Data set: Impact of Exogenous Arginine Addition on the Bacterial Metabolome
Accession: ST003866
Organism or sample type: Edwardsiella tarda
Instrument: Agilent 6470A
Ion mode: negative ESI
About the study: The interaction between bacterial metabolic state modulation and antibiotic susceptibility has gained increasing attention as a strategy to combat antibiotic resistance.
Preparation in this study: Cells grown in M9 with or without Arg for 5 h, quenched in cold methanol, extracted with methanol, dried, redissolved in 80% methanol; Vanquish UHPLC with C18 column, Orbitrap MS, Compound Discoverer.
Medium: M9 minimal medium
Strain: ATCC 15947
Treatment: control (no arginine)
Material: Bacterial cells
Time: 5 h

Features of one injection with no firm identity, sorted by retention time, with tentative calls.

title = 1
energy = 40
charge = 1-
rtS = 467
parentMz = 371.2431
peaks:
371.243 1.000 [C20H35O6- (precursor)], 83.049 0.790 [C5H7O-], 243.196 0.456 [C14H27O3-], 81.033 0.281 [C5H5O-], 350.986 0.241, 290.989 0.210
266.987 0.208, 166.923 0.204, 145.049 0.158 [C6H9O4-], 330.990 0.133, 365.250 0.130, 116.995 0.126
END
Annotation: Best ion formula, uncertain: C20H35O6-. (p = 0.65) The spectrum may be mixed.
Structure candidates for C20H36O6 [M-H]-, most likely first: 20% CC(C)CCCCCC(=O)OCC(C)(C)COC(=O)CCCCC(=O)O | 10% 6-(2-dodecanoyloxyethoxy)-6-oxohexanoic acid, CCCCCCCCCCCC(=O)OCCOC(=O)CCCCC(=O)O | 70% not listed

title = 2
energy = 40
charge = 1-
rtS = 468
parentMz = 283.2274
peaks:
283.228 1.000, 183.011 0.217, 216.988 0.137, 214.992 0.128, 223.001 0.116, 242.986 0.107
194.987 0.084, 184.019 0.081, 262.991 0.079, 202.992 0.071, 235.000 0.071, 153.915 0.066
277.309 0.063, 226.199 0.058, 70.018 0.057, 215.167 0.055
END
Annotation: Best ion formula, uncertain: C17H31O3-. May be an in-source fragment. The spectrum may be mixed.

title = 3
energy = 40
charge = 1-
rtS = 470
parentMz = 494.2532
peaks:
297.243 1.000 [C18H33O3-], 78.958 0.486 [O3P-], 152.994 0.439 [C3H6O5P-], 218.853 0.428, 225.185 0.244 [C14H25O2-], 196.037 0.163 [C5H11NO5P-]
279.232 0.115 [C18H31O2-], 268.060 0.093, 112.984 0.092, 140.011 0.087 [C2H7NO4P-], 297.208 0.086, 389.076 0.060
199.133 0.059 [C11H19O3-], 62.970 0.048
END
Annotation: Tentatively the lipid LPE 17:2;O2 (C22H42NO9P, [M-H]-). (p = 0.61) The spectrum may be mixed.
